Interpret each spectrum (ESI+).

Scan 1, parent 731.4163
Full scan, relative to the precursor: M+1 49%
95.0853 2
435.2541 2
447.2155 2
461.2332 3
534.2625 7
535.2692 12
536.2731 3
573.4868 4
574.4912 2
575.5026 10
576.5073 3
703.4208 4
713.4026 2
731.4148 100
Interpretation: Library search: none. Formula: undetermined. Precursor loses CO to 703.4208. Low-mass fragments fit 95.0853 C7H11+. Retention 5.5 min. CE 30.

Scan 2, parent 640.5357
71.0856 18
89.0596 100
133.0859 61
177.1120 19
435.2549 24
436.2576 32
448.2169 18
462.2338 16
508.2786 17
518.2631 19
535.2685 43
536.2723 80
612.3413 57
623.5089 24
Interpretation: The ion is C34H74NO9+. A better scan would help confirm this. The spectrum may be mixed. Retention 5.5 min. CE 30.

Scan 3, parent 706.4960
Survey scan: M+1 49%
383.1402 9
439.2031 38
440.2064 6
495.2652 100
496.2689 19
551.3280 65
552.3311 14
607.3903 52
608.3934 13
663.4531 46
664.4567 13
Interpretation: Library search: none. Tentative formulas, best first: C44H69NO4P+ 0.10. Retention 5.5 min. CE 30.

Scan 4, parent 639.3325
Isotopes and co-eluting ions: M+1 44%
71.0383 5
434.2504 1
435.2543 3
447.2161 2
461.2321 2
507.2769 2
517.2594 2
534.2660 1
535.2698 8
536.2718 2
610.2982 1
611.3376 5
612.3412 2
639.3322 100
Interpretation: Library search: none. Formula: undetermined. Precursor loses CO to 611.3376. Retention 5.5 min. CE 30.

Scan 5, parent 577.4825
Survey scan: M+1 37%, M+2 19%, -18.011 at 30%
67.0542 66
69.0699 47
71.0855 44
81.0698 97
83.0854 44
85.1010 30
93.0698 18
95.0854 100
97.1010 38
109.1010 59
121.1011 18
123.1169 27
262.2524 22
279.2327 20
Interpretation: Ion formula probably C36H65O5+. This ion alone may not settle the call. Retention 5.5 min. CE 30.
Peak assignments: m/z 67.0542 C5H7+; m/z 69.0699 C5H9+; m/z 71.0855 C5H11+; m/z 81.0698 C6H9+; m/z 83.0854 C6H11+; m/z 85.1010 C6H13+; m/z 93.0698 C7H9+; m/z 95.0854 C7H11+; m/z 97.1010 C7H13+; m/z 109.1010 C8H13+; m/z 121.1011 C9H13+; m/z 123.1169 C9H15+; m/z 279.2327 C18H31O2+

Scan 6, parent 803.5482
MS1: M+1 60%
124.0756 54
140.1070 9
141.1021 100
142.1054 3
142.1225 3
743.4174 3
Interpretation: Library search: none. Formula: undetermined. Low-mass fragments fit 141.1021 C7H13N2O+, 140.1070 C8H14NO+, 124.0756 C7H10NO+. Retention 5.6 min. CE 30.

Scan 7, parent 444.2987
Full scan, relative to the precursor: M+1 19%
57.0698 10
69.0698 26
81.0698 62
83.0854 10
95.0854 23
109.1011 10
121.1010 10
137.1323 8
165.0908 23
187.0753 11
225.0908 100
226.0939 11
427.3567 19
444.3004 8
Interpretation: Ion formula probably C31H39O2+. The selected precursor is its M+1 isotope peak. Retention 5.6 min. CE 30.

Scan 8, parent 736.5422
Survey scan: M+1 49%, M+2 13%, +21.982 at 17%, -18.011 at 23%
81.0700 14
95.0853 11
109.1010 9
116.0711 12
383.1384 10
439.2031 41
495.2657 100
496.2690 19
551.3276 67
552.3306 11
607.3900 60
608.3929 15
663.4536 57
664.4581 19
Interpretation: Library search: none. Formula: undetermined. Low-mass fragments fit 116.0711 C5H10NO2+, 109.1010 C8H13+, 95.0853 C7H11+, 81.0700 C6H9+. Retention 5.6 min. CE 30.

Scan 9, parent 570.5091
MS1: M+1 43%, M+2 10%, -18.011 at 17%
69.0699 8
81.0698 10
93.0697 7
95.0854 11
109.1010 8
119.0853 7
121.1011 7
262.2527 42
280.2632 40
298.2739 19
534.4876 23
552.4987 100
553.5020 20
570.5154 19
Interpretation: Likely formula C34H67NO5 ([M+H]+, ion C34H68NO5+). Retention 5.6 min. CE 30.
Peak assignments: m/z 69.0699 C5H9+; m/z 81.0698 C6H9+; m/z 93.0697 C7H9+; m/z 95.0854 C7H11+; m/z 109.1010 C8H13+; m/z 119.0853 C9H11+; m/z 121.1011 C9H13+; m/z 262.2527 C18H32N+; m/z 280.2632 C18H34NO+; m/z 298.2739 C18H36NO2+; m/z 534.4876 C34H64NO3+; m/z 552.4987 C34H66NO4+; m/z 570.5154 precursor

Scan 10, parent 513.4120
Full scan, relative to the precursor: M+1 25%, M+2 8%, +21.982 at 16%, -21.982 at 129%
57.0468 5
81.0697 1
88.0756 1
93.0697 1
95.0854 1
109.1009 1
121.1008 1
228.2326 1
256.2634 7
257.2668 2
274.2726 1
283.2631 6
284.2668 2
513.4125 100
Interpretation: The ion is C28H58NaO6+. This ion alone may not settle the call. Retention 5.6 min. CE 30.

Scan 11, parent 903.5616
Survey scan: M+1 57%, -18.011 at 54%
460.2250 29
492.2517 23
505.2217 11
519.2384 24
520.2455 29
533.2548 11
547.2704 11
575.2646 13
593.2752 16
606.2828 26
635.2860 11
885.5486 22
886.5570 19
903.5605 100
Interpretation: Ion formula probably C55H75N4O7+. This spectrum alone may not be enough to confirm it. Retention 5.6 min. CE 30.
Peak assignments: m/z 575.2646 C35H35N4O4+; m/z 593.2752 C35H37N4O5+; m/z 635.2860 C37H39N4O6+; m/z 886.5570 C55H74N4O6+•; m/z 903.5605 precursor

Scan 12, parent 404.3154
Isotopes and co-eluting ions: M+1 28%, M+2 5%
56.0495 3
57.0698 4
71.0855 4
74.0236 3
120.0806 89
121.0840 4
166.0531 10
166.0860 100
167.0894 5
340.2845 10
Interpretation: [M+H]+ of C25H41NO3; probably Phe-C16:0, CCCCCCCCCCCCCCCC(=O)NC(Cc1ccccc1)C(=O)O or a near isomer. Class: Carboxylic acids and derivatives. Retention 5.6 min. CE 30.
Ranked candidates for C25H41NO3 [M+H]+: Phe-C16:0, CCCCCCCCCCCCCCCC(=O)NC(Cc1ccccc1)C(=O)O 81%; something else 19%
Peak assignments: m/z 57.0698 C4H9+; m/z 120.0806 C8H10N+; m/z 166.0860 C9H12NO2+; m/z 340.2845 C20H38NO3+

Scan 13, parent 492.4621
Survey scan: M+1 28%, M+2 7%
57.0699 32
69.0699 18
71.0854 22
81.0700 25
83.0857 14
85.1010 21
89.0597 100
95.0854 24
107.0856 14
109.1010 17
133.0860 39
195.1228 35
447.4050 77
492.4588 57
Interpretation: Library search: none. Formula: undetermined. Precursor loses C2H7N to 447.4050. Low-mass fragments fit 133.0860 C6H13O3+, 109.1010 C8H13+, 107.0856 C8H11+, 95.0854 C7H11+, 89.0597 C4H9O2+, 85.1010 C6H13+, 83.0857 C6H11+, 81.0700 C6H9+, 71.0854 C5H11+, 69.0699 C5H9+, 57.0699 C4H9+. Retention 5.6 min. CE 30.

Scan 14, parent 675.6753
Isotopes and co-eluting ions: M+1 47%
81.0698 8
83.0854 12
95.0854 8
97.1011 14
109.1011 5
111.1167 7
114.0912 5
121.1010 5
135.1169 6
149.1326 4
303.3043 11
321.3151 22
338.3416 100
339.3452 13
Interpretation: Ion formula probably C44H87N2O2+. Retention 5.6 min. CE 30.
Peak assignments: m/z 81.0698 C6H9+; m/z 83.0854 C6H11+; m/z 95.0854 C7H11+; m/z 97.1011 C7H13+; m/z 109.1011 C8H13+; m/z 111.1167 C8H15+; m/z 114.0912 C6H12NO+; m/z 121.1010 C9H13+; m/z 135.1169 C10H15+; m/z 149.1326 C11H17+; m/z 303.3043 C22H39+; m/z 321.3151 C22H41O+; m/z 338.3416 C22H44NO+

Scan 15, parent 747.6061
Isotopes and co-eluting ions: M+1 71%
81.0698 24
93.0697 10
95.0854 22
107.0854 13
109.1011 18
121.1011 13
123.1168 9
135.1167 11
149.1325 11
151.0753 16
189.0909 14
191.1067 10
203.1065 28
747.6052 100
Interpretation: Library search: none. Formula: undetermined. Low-mass fragments fit 149.1325 C11H17+, 135.1167 C10H15+, 123.1168 C9H15+, 121.1011 C9H13+, 109.1011 C8H13+, 107.0854 C8H11+, 95.0854 C7H11+, 93.0697 C7H9+, 81.0698 C6H9+. Retention 5.6 min. CE 30.

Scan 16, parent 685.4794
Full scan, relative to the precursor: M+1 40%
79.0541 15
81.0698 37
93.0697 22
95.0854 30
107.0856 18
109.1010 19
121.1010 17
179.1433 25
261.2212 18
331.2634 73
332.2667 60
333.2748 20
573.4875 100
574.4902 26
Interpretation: Likely formula C38H69O8P ([M+H]+, ion C38H70O8P+). Class: Glycerophospholipids. Retention 5.6 min. CE 30.
Ranked candidates for C38H69O8P [M+H]+: CCC=CCC=CCC=CCCCCCCCC(=O)OC(COC(=O)CCCCCCCCCCCCCCC)COP(=O)(O)OC 30%; CCC=CCC=CCC=CCCCCCCCC(=O)OCC(COP(=O)(O)OC)OC(=O)CCCCCCCCCCCCCCC (in silico) 3%; something else 67%
Peak assignments: m/z 79.0541 C6H7+; m/z 81.0698 C6H9+; m/z 93.0697 C7H9+; m/z 95.0854 C7H11+; m/z 107.0856 C8H11+; m/z 109.1010 C8H13+; m/z 121.1010 C9H13+; m/z 179.1433 C12H19O+; m/z 261.2212 C18H29O+; m/z 331.2634 C22H35O2+; m/z 573.4875 C37H65O4+

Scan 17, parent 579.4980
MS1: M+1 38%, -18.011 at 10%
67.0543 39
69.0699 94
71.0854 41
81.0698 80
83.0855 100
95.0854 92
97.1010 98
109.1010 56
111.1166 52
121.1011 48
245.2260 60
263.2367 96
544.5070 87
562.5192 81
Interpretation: Ion formula probably C36H67O5+. This ion alone may not settle the call. Retention 5.6 min. CE 30.
Peak assignments: m/z 67.0543 C5H7+; m/z 69.0699 C5H9+; m/z 71.0854 C5H11+; m/z 81.0698 C6H9+; m/z 83.0855 C6H11+; m/z 95.0854 C7H11+; m/z 97.1010 C7H13+; m/z 109.1010 C8H13+; m/z 111.1166 C8H15+; m/z 121.1011 C9H13+; m/z 245.2260 C18H29+; m/z 263.2367 C18H31O+

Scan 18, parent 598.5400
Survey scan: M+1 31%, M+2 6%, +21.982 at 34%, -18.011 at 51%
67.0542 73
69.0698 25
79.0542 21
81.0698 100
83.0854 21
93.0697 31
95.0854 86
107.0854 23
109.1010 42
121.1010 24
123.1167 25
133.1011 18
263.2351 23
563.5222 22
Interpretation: A weak lead: Cer 36:1;O4, C36H71NO5, [M+H]+. Retention 5.7 min. CE 30.
Peak assignments: m/z 67.0542 C5H7+; m/z 69.0698 C5H9+; m/z 79.0542 C6H7+; m/z 81.0698 C6H9+; m/z 83.0854 C6H11+; m/z 93.0697 C7H9+; m/z 95.0854 C7H11+; m/z 107.0854 C8H11+; m/z 109.1010 C8H13+; m/z 121.1010 C9H13+; m/z 123.1167 C9H15+; m/z 133.1011 C10H13+

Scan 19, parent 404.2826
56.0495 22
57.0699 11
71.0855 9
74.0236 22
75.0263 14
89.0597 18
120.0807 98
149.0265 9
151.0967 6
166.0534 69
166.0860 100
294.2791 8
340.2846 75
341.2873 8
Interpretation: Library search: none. Tentative formulas, best first: C21H42NO4S+ 0.95. The first would be C21H41NO4S as [M+H]+. Under C21H42NO4S+: main product ions: 340.2846 C20H38NO3+, 294.2791 C19H36NO+, 166.0860 C9H12NO2+, 166.0534 C5H12NO3S+, 151.0967 C6H15O4+, 149.0265 C5H9O3S+, 120.0807 C8H10N+, 75.0263 C3H7S+, 74.0236 C2H4NO2+, 71.0855 C5H11+, 57.0699 C4H9+, 56.0495 C3H6N+. The spectrum may be mixed. Retention 5.7 min. CE 30.

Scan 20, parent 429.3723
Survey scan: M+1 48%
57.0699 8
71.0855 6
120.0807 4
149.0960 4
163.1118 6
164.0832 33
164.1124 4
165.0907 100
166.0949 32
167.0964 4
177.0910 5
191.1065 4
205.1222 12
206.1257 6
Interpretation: Likely formula C29H48O2 ([M+H]+, ion C29H49O2+). Class: Prenol lipids. Retention 5.7 min. CE 30.
Ranked candidates for C29H48O2 [M+H]+: Cc1c(C)c2c(c(C)c1O)C=CC(C)(CCCC(C)CCCC(C)CCCC(C)C)O2 13%; C=C(C)C(CCC(C)CCCC(C)C)CCC1(C)CCc2c(C)c(O)c(C)c(C)c2O1 3%; something else 84%
Peak assignments: m/z 57.0699 C4H9+; m/z 71.0855 C5H11+; m/z 163.1118 C11H15O+; m/z 164.0832 C10H12O2+•; m/z 165.0907 C10H13O2+; m/z 177.0910 C11H13O2+; m/z 191.1065 C12H15O2+; m/z 205.1222 C13H17O2+

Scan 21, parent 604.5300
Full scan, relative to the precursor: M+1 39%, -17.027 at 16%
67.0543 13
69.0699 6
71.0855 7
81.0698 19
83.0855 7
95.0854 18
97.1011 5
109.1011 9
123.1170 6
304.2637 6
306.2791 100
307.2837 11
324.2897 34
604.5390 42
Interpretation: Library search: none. Tentative formulas, best first: C38H70NO4+ 0.85. Under C38H70NO4+: fragments: 324.2897 C20H38NO2+, 306.2791 C20H36NO+, 304.2637 C20H34NO+, 123.1170 C9H15+, 109.1011 C8H13+, 97.1011 C7H13+, 95.0854 C7H11+, 83.0855 C6H11+, 81.0698 C6H9+, 71.0855 C5H11+, 69.0699 C5H9+, 67.0543 C5H7+. Retention 5.7 min. CE 30.

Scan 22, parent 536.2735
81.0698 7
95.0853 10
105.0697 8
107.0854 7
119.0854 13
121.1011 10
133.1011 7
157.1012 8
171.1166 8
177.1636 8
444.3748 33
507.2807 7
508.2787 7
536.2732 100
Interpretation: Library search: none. Formula: undetermined. Low-mass fragments fit 171.1166 C13H15+, 157.1012 C12H13+, 133.1011 C10H13+, 121.1011 C9H13+, 119.0854 C9H11+, 107.0854 C8H11+, 105.0697 C8H9+, 95.0853 C7H11+, 81.0698 C6H9+. The spectrum may be mixed. Retention 5.7 min. CE 30.

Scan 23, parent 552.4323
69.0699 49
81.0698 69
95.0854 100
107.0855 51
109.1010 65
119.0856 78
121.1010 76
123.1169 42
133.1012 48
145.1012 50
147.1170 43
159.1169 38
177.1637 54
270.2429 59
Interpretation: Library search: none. Formula: undetermined. Low-mass fragments fit 159.1169 C12H15+, 147.1170 C11H15+, 145.1012 C11H13+, 133.1012 C10H13+, 123.1169 C9H15+, 121.1010 C9H13+, 119.0856 C9H11+, 109.1010 C8H13+, 107.0855 C8H11+, 95.0854 C7H11+, 81.0698 C6H9+, 69.0699 C5H9+. Retention 5.7 min. CE 30.

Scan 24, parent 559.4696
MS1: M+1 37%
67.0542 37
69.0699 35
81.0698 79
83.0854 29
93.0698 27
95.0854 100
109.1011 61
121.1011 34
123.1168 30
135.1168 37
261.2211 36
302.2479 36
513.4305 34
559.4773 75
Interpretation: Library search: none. Tentative formulas, best first: C36H63O4+ 0.32. Low-mass fragments fit 135.1168 C10H15+, 123.1168 C9H15+, 121.1011 C9H13+, 109.1011 C8H13+, 95.0854 C7H11+, 93.0698 C7H9+, 83.0854 C6H11+, 81.0698 C6H9+, 69.0699 C5H9+, 67.0542 C5H7+. Retention 5.7 min. CE 30.

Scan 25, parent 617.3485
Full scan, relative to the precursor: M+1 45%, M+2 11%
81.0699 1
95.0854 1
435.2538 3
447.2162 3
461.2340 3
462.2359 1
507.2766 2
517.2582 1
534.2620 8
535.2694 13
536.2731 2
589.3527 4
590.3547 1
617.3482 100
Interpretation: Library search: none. Tentative formulas, best first: C39H45N4O3+ 0.08. Precursor loses CO to 589.3527. Low-mass fragments fit 95.0854 C7H11+, 81.0699 C6H9+. Retention 5.7 min. CE 30.

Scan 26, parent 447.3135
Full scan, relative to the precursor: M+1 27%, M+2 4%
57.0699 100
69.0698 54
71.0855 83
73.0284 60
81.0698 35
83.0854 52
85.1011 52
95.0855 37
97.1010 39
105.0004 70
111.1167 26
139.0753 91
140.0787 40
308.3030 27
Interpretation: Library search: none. Tentative formulas, best first: C24H47O5S+ 0.57. The first would be C24H46O5S as [M+H]+. Under C24H47O5S+: main product ions: 139.0753 C8H11O2+, 111.1167 C8H15+, 105.0004 C3H5O2S+, 97.1010 C7H13+, 95.0855 C7H11+, 85.1011 C6H13+, 83.0854 C6H11+, 81.0698 C6H9+, 73.0284 C3H5O2+, 71.0855 C5H11+, 69.0698 C5H9+, 57.0699 C4H9+. Retention 5.7 min. CE 30.

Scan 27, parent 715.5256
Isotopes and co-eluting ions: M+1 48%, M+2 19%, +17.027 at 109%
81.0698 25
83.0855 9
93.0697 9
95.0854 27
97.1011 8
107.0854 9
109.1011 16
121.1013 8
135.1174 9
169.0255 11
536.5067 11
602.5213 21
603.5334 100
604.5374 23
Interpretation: Likely formula C40H75O8P ([M+H]+, ion C40H76O8P+). Class: Glycerophospholipids. Retention 5.7 min. CE 30.
Ranked candidates for C40H75O8P [M+H]+: CCCCCC=CCC=CCCCCCCCC(=O)OC(COC(=O)CCCCCCCCCCCCCCCCC)COP(=O)(O)OC 30%; CCCCC=CCCCCCCCC(=O)OCC(COP(=O)(O)OC)OC(=O)CCCCCCCCCCCC=CCCCCCCCC 3%; something else 67%
Peak assignments: m/z 81.0698 C6H9+; m/z 83.0855 C6H11+; m/z 93.0697 C7H9+; m/z 95.0854 C7H11+; m/z 97.1011 C7H13+; m/z 107.0854 C8H11+; m/z 109.1011 C8H13+; m/z 121.1013 C9H13+; m/z 135.1174 C10H15+; m/z 169.0255 C4H10O5P+; m/z 603.5334 C39H71O4+

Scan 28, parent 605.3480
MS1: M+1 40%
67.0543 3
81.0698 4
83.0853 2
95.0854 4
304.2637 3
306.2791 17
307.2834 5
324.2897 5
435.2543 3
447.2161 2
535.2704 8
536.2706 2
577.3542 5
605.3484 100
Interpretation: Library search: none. Formula: undetermined. Precursor loses CO to 577.3542. Low-mass fragments fit 95.0854 C7H11+, 83.0853 C6H11+, 81.0698 C6H9+, 67.0543 C5H7+. Retention 5.7 min. CE 30.

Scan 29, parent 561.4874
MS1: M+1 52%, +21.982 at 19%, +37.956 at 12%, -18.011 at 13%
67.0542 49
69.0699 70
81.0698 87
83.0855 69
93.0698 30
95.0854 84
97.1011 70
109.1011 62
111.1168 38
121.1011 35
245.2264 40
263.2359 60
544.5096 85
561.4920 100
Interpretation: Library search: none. Formula: undetermined. Low-mass fragments fit 121.1011 C9H13+, 111.1168 C8H15+, 109.1011 C8H13+, 97.1011 C7H13+, 95.0854 C7H11+, 93.0698 C7H9+, 83.0855 C6H11+, 81.0698 C6H9+, 69.0699 C5H9+, 67.0542 C5H7+. Retention 5.7 min. CE 30.

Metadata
Organism: Medicago sativa (alfalfa silage)
MS platform: Thermo Orbitrap Exploris 120
Method: positive mode
Treatment: Lactiplantibacillus plantarum BX62 inoculation
Material: alfalfa silage
Run details: sample source: BX62 Silage; factor: BX62 inoculation; chromatography: Reversed phase; Phenomenex Kinetex HILIC (50 x 2.1 mm, 2.6 μm)
Project: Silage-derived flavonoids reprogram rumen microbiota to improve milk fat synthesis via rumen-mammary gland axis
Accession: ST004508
